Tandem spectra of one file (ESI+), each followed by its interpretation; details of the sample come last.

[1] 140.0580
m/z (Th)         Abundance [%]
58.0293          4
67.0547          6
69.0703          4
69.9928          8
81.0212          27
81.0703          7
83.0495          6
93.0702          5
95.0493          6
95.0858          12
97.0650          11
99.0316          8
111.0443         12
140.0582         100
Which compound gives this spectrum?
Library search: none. No formula scored well. Fragments with one fitting formula: 111.0443 C6H7O2+, 95.0493 C6H7O+, 83.0495 C5H7O+, 67.0547 C5H7+. Retention 0.1 min.

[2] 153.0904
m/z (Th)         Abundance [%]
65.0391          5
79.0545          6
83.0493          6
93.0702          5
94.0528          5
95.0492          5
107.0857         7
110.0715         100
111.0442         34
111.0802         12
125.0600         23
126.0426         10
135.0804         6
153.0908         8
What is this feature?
C9H13O2+; most likely C9H12O2 as [M+H]+. No structure assigned. Retention 0.1 min.

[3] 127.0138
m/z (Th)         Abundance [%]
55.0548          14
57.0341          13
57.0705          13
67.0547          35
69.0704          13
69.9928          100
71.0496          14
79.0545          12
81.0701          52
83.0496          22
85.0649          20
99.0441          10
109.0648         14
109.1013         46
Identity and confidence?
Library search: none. No formula scored well. Retention 0.1 min.

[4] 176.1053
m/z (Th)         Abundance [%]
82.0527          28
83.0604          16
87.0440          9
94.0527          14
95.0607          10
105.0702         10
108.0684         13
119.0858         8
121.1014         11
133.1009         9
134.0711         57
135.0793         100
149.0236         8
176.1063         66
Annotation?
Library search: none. No formula scored well. Fragments with one fitting formula: 134.0711 C7H8N3+, 133.1009 C10H13+, 121.1014 C9H13+, 119.0858 C9H11+, 105.0702 C8H9+. Retention 0.1 min.

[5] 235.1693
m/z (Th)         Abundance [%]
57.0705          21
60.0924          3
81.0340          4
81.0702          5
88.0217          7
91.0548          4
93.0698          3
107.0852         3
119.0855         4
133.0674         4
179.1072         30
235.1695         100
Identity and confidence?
[M+H]+ of C15H22O2; probably 3,5-Ditert-butyl-4-hydroxybenzaldehyde, CC(C)(C)c1cc(C=O)cc(C(C)(C)C)c1O or a near isomer. Retention 0.1 min.
Peak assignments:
235.1695 precursor
179.1072 C11H15O2+ loss of C4H8
119.0855 C9H11+
107.0852 C8H11+
93.0698 C7H9+
91.0548 C7H7+
81.0702 C6H9+
81.0340 C5H5O+
57.0705 C4H9+
Candidates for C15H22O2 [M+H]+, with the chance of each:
48% 3,5-Ditert-butyl-4-hydroxybenzaldehyde, CC(C)(C)c1cc(C=O)cc(C(C)(C)C)c1O
9% 3,5-Di-tert-butylsalicylaldehyde, CC(C)(C)c1cc(C=O)c(O)c(C(C)(C)C)c1
43% something else

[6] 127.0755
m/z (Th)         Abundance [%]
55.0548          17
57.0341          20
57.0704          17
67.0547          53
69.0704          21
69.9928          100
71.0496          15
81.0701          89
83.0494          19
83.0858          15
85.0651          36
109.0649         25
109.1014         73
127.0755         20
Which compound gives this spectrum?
C7H11O2+; most likely C7H10O2 as [M+H]+. No structure assigned. Retention 0.1 min.
Peak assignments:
127.0755 precursor
109.0649 C7H9O+ loss of H2O
85.0651 C5H9O+ loss of C2H2O
83.0858 C6H11+ loss of CO2
83.0494 C5H7O+ loss of C2H4O
81.0701 C6H9+ loss of CH2O2
71.0496 C4H7O+ loss of C3H4O
69.0704 C5H9+ loss of C2H2O2
67.0547 C5H7+ loss of C2H4O2
57.0704 C4H9+ loss of C3H2O2
57.0341 C3H5O+ loss of C4H6O
55.0548 C4H7+ loss of C3H4O2

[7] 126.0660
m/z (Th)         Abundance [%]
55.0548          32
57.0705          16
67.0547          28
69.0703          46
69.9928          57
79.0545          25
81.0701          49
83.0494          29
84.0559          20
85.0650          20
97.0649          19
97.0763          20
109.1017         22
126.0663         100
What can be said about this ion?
Composition C5H8N3O+; not identified further. A better scan would help confirm this. Retention 0.1 min.

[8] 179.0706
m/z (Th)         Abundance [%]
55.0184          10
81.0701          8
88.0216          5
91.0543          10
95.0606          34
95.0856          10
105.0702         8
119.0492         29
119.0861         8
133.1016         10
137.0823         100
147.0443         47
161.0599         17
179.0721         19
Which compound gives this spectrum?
Composition C10H11O3+; not identified further. Retention 0.1 min.

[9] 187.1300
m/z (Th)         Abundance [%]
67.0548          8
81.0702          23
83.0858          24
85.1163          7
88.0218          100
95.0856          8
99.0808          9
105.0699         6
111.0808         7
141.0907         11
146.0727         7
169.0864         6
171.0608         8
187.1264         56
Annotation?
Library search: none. No formula scored well. Fragments with one fitting formula: 111.0808 C7H11O+. Retention 0.2 min.

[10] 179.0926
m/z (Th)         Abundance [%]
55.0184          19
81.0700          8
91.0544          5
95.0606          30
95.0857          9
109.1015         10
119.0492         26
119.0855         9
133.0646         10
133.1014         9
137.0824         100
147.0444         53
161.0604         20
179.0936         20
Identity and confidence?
C8H11N4O+; most likely C8H10N4O as [M+H]+. No structure assigned. A better scan would help confirm this. Retention 0.2 min.
Peak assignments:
179.0936 precursor
137.0824 C6H9N4+ loss of C2H2O
95.0606 C5H7N2+ loss of C3H4N2O
81.0700 C6H9+ loss of C2H2N4O
55.0184 C3H3O+

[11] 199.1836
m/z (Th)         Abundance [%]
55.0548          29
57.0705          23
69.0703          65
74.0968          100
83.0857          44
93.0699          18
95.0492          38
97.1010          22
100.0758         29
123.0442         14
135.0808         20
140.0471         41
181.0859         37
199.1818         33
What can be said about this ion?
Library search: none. No formula scored well. Retention 0.2 min.

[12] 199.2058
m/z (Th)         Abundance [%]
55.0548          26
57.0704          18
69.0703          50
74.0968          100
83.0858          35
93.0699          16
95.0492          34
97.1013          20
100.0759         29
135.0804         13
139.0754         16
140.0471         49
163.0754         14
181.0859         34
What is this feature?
C13H27O+; most likely C13H26O as [M+H]+. No structure assigned. Some main peaks are unassigned, so the spectrum may be mixed. Retention 0.3 min.

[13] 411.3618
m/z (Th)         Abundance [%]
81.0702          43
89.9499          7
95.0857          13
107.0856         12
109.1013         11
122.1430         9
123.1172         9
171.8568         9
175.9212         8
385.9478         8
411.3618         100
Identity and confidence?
Best ion formula, uncertain: C29H47O+. Retention 0.3 min.
Peak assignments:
411.3618 precursor
123.1172 C9H15+
109.1013 C8H13+
107.0856 C8H11+
95.0857 C7H11+
81.0702 C6H9+

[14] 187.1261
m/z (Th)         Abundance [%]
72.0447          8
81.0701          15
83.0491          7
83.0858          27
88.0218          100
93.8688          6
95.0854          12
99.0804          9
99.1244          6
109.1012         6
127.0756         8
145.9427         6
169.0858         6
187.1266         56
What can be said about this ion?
[M+H]+ of C9H18N2S; best candidate, uncertain: 3-cyclohexyl-1,1-dimethylthiourea, CN(C)C(=S)NC1CCCCC1. Retention 0.3 min.
Peak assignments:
187.1266 precursor
109.1012 C8H13+ loss of CH6N2S
95.0854 C7H11+ loss of C2H8N2S
88.0218 C3H6NS+ loss of C6H13N
83.0858 C6H11+
81.0701 C6H9+
Candidates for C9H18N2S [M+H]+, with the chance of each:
62% 3-cyclohexyl-1,1-dimethylthiourea, CN(C)C(=S)NC1CCCCC1
38% something else

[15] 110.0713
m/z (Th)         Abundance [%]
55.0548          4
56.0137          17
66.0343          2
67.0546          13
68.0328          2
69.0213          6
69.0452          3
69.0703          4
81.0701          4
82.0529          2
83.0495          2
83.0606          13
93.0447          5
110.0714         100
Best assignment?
C5H8N3+; most likely C5H7N3 as [M+H]+. No structure assigned. Retention 0.4 min.

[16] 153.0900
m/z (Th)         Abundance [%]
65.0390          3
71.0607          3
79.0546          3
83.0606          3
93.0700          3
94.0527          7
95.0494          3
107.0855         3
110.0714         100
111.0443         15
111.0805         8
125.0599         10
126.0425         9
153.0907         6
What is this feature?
C9H13O2+; most likely C9H12O2 as [M+H]+. No structure assigned. Retention 0.4 min.

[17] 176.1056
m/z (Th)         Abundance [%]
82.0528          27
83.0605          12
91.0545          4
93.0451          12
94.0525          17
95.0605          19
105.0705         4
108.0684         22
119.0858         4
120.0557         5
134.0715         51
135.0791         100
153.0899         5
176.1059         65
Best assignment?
Best ion formula, uncertain: C9H15NNaO+. This ion alone may not settle the call. Retention 0.5 min.

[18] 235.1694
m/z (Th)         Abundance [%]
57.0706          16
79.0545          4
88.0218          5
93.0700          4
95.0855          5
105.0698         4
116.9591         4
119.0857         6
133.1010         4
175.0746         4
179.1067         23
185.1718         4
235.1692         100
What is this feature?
[M+H]+ of C15H22O2; probably 3,5-Ditert-butyl-4-hydroxybenzaldehyde, CC(C)(C)c1cc(C=O)cc(C(C)(C)C)c1O or a near isomer. Retention 0.5 min.
Peak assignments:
235.1692 precursor
179.1067 C11H15O2+ loss of C4H8
133.1010 C10H13+
119.0857 C9H11+
105.0698 C8H9+
95.0855 C7H11+
93.0700 C7H9+
79.0545 C6H7+
57.0706 C4H9+
Candidates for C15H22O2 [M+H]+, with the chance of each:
47% 3,5-Ditert-butyl-4-hydroxybenzaldehyde, CC(C)(C)c1cc(C=O)cc(C(C)(C)C)c1O
9% 3,5-Di-tert-butylsalicylaldehyde, CC(C)(C)c1cc(C=O)c(O)c(C(C)(C)C)c1
44% something else

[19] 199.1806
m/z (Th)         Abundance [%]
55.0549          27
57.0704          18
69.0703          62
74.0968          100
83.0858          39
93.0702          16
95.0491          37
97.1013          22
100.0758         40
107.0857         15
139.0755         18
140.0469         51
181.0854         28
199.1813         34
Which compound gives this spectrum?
C11H23N2O+; most likely C11H22N2O as [M+H]+. No structure assigned. Retention 0.5 min.
Peak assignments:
199.1813 precursor
107.0857 C8H11+ loss of C3H12N2O
100.0758 C5H10NO+ loss of C6H13N
97.1013 C7H13+
95.0491 C6H7O+
93.0702 C7H9+
83.0858 C6H11+
74.0968 C4H12N+
69.0703 C5H9+
57.0704 C4H9+
55.0549 C4H7+

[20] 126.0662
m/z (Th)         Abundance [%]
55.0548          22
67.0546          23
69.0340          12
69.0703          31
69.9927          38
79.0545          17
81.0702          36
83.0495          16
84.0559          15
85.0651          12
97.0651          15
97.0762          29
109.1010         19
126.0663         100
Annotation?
Composition C5H8N3O+; not identified further. A better scan would help confirm this. Retention 0.5 min.

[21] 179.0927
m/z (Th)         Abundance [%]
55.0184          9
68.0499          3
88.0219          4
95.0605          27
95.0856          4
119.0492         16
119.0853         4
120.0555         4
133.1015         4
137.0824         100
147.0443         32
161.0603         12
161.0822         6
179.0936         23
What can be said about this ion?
C8H11N4O+; most likely C8H10N4O as [M+H]+. No structure assigned. A better scan would help confirm this. Retention 0.5 min.
Peak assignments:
179.0936 precursor
161.0822 C8H9N4+ loss of H2O
137.0824 C6H9N4+ loss of C2H2O
95.0605 C5H7N2+ loss of C3H4N2O
55.0184 C3H3O+

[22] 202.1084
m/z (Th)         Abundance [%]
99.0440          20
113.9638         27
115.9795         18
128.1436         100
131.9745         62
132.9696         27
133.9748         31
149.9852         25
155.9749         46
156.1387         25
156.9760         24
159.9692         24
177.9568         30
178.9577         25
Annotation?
Best ion formula, uncertain: C9H16NO4+. A better scan would help confirm this. Some main peaks are unassigned, so the spectrum may be mixed. Retention 0.5 min.

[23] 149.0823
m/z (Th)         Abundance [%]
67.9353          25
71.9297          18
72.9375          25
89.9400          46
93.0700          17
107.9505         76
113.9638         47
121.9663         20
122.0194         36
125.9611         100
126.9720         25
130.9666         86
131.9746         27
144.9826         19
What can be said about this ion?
Likely inorganic or metal-containing ion. Retention 0.5 min.

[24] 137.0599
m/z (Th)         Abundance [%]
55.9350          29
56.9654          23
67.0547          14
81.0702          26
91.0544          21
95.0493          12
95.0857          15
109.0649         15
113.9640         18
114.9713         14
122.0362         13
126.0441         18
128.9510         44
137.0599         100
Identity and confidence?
Best ion formula, uncertain: C8H9O2+. Retention 0.5 min.

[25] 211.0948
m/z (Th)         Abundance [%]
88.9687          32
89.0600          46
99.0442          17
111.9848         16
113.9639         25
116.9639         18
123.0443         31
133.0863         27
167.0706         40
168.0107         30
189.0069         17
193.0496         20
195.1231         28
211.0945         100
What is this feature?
Best ion formula, uncertain: C9H16NaO4+. The call may need more than this one scan. Retention 0.6 min.

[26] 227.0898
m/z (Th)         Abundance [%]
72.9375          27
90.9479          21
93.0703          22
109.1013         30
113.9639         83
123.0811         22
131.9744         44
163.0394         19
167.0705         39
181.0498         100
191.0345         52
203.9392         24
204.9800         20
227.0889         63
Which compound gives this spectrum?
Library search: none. No formula scored well. Fragments with one fitting formula: 109.1013 C8H13+. Retention 0.6 min.

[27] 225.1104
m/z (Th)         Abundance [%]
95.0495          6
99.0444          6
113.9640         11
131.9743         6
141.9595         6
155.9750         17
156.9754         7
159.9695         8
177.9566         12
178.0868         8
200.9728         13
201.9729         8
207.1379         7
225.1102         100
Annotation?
Best ion formula, uncertain: C10H18NaO4+. A better scan would help confirm this. Retention 0.6 min.

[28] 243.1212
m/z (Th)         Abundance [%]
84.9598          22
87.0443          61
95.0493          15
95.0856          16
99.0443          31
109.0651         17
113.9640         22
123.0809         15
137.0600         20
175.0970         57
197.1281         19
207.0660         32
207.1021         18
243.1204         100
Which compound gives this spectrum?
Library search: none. No formula scored well. Fragments with one fitting formula: 109.0651 C7H9O+, 99.0443 C5H7O2+, 95.0856 C7H11+, 95.0493 C6H7O+, 87.0443 C4H7O2+. Retention 0.6 min.

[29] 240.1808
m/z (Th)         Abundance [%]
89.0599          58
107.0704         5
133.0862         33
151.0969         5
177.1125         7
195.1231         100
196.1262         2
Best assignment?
Likely 3,6,9,12-Tetraoxatetradecan-1-ol, CCOCCOCCOCCOCCO (C10H22O5, [M+NH4]+). Class: Organooxygen compounds. Retention 0.6 min.
Peak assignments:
195.1231 C8H19O5+ loss of C2H7N
177.1125 C8H17O4+ loss of C2H9NO
151.0969 C6H15O4+ from *OCCOCCOCCO
107.0704 C4H11O3+ from *OCCOCCO
89.0599 C4H9O2+
Candidates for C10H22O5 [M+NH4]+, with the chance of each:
73% 3,6,9,12-Tetraoxatetradecan-1-ol, CCOCCOCCOCCOCCO
27% something else

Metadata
Sample origin: Homo sapiens
MS platform: Q Exactive
Sample: method: C18 positive ESI, Q Exactive; material: arm skin; clinical group: healthy; extract: ethanol-water (9:1)
Title: Amerindians UrbanizationGradient
